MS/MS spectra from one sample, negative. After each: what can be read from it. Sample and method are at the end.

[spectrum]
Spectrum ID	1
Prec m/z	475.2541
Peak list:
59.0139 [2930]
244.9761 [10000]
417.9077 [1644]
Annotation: Best ion formula, uncertain: C23H39O10-. Another ion of the same compound would help confirm this. Some main peaks are unassigned, so the spectrum may be mixed. The spectrum may be mixed. RT = 20.4 min Energy setting: 30.

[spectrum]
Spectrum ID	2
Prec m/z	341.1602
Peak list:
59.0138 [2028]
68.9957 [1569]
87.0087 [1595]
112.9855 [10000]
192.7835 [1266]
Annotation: Best ion formula, uncertain: C17H25O7-. Another ion of the same compound would help confirm this. Some main peaks are unassigned, so the spectrum may be mixed. The spectrum may be mixed. RT = 20.4 min Energy setting: 30.

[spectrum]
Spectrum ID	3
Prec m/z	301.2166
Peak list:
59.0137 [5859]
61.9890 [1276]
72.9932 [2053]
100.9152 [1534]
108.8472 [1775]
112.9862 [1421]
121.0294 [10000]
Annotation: Composition C20H29O2-; not identified further. A better scan would help confirm this. (p = 0.96) The spectrum may be mixed. RT = 20.4 min Energy setting: 30.
Assigned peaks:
- 121.0294 C7H5O2-
- 59.0137 C2H3O2-

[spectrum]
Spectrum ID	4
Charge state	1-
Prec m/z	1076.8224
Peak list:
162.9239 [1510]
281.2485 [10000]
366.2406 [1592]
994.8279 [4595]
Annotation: Best ion formula, uncertain: C61H116NNaO10P-. RT = 20.4 min Energy setting: 30.
Assigned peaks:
- 281.2485 C18H33O2-

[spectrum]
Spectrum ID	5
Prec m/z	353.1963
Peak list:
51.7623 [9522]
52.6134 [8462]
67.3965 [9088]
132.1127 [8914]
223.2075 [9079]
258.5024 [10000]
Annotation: Composition C19H29O6-; not identified further. A better scan would help confirm this. Some main peaks are unassigned, so the spectrum may be mixed. The spectrum may be mixed. RT = 20.4 min Energy setting: 30.

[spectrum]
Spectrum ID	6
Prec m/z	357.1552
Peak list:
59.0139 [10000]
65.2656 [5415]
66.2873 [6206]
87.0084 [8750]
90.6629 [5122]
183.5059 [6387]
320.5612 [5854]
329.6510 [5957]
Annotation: Best ion formula, uncertain: C17H25O8-. Some main peaks are unassigned, so the spectrum may be mixed. The spectrum may be mixed. RT = 20.4 min Energy setting: 30.

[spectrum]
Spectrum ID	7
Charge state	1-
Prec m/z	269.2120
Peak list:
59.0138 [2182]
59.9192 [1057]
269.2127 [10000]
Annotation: Composition C16H29O3-; not identified further. A better scan would help confirm this. (p = 0.90) The spectrum may be mixed. RT = 20.5 min Energy setting: 30.
Assigned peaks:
- 269.2127 C16H29O3- (precursor)
- 59.0138 C2H3O2-

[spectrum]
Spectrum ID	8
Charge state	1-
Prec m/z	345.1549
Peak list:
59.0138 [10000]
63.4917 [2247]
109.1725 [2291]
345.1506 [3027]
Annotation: Composition C16H25O8-; not identified further. A better scan would help confirm this. (p = 0.96) The spectrum may be mixed. RT = 20.5 min Energy setting: 30.
Assigned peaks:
- 59.0138 C2H3O2-

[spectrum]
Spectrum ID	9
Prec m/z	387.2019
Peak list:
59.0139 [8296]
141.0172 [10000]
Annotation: Best ion formula, uncertain: C19H31O8-. A better scan would help confirm this. The spectrum may be mixed. RT = 20.5 min Energy setting: 30.

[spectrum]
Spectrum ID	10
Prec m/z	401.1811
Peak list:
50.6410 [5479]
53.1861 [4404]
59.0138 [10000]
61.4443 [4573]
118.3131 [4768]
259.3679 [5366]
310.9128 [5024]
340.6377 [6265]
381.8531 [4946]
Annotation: Best ion formula, uncertain: C19H29O9-. Some main peaks are unassigned, so the spectrum may be mixed. The spectrum may be mixed. RT = 20.5 min Energy setting: 30.

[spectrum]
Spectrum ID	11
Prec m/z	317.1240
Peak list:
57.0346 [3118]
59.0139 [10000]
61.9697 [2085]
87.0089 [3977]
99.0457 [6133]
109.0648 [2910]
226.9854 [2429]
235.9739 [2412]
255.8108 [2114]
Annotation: Composition C14H21O8-; not identified further. A better scan would help confirm this. (p = 0.95) The spectrum may be mixed. RT = 20.5 min Energy setting: 30.
Assigned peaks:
- 99.0457 C5H7O2-
- 87.0089 C3H3O3-
- 59.0139 C2H3O2-
- 57.0346 C3H5O-

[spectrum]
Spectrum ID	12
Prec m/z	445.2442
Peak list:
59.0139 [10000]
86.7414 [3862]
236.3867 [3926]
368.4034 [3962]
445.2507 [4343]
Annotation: Best ion formula, uncertain: C22H37O9-. Another ion of the same compound would help confirm this. The spectrum may be mixed. RT = 20.5 min Energy setting: 30.

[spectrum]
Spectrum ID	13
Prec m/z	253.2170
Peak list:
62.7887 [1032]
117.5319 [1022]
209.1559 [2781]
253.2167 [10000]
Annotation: Composition C16H29O2-; not identified further. A better scan would help confirm this. RT = 20.5 min Energy setting: 30.

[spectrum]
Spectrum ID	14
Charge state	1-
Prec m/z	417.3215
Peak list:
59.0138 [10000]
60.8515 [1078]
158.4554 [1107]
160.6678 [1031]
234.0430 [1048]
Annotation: Composition C23H45O6-; not identified further. A better scan would help confirm this. (p = 0.96) The spectrum may be mixed. RT = 20.5 min Energy setting: 30.
Assigned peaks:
- 59.0138 C2H3O2-

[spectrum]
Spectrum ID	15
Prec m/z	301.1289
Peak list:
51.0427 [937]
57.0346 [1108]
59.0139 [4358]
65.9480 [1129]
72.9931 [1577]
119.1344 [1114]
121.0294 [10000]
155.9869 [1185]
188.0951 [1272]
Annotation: Composition C14H21O7-; not identified further. A better scan would help confirm this. (p = 0.94) The spectrum may be mixed. RT = 20.5 min Energy setting: 30.
Assigned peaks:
- 121.0294 C7H5O2-
- 72.9931 C2HO3-
- 59.0139 C2H3O2-
- 57.0346 C3H5O-

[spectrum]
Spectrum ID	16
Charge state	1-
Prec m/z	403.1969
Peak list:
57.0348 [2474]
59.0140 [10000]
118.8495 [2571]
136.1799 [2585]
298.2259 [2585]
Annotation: Best ion formula, uncertain: C19H31O9-. (p = 0.54) The spectrum may be mixed. RT = 20.5 min Energy setting: 30.
Assigned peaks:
- 59.0140 C2H3O2-
- 57.0348 C3H5O-

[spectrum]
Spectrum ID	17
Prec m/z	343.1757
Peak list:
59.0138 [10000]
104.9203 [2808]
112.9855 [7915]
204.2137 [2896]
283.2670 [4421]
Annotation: Best ion formula, uncertain: C17H27O7-. Some main peaks are unassigned, so the spectrum may be mixed. The spectrum may be mixed. RT = 20.5 min Energy setting: 30.

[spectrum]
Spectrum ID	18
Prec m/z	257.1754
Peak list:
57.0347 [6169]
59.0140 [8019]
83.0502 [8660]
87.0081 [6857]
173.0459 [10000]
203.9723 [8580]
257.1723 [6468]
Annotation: Composition C14H25O4-; not identified further. (p = 0.99) The spectrum may be mixed. RT = 20.5 min Energy setting: 30.
Candidates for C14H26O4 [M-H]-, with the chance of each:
- dibutyladipate, CCCCOC(=O)CCCCC(=O)OCCCC, p=0.09
- Ochracine C, C=C(CCC(O)CO)C(C)(C)CCC(=O)C(C)O, p=0.03
- not listed, p=0.88
Assigned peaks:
- 87.0081 C3H3O3-
- 83.0502 C5H7O-
- 59.0140 C2H3O2-
- 57.0347 C3H5O-

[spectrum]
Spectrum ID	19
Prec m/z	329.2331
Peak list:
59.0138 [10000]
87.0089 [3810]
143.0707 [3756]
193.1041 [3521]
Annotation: Best ion formula, uncertain: C18H33O5-. (p = 0.85) The spectrum may be mixed. RT = 20.5 min Energy setting: 30.
Assigned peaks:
- 143.0707 C7H11O3-
- 87.0089 C3H3O3-
- 59.0138 C2H3O2-

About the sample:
Sample origin: Caenorhabditis elegans
MS platform: Thermo Orbitrap ID-X Tribrid
Preparation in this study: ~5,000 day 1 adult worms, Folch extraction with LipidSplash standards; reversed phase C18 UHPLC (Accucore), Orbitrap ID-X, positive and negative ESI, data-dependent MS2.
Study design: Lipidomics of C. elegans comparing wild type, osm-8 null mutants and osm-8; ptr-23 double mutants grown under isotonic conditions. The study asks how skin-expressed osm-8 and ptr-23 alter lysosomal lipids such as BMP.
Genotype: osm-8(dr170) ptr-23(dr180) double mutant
Method: negative mode lipidomics, C18
Material: whole worms (day 1 adults)
Medium: NGM plates with OP50, 51 mM NaCl
Time: day 1 adult
Dataset: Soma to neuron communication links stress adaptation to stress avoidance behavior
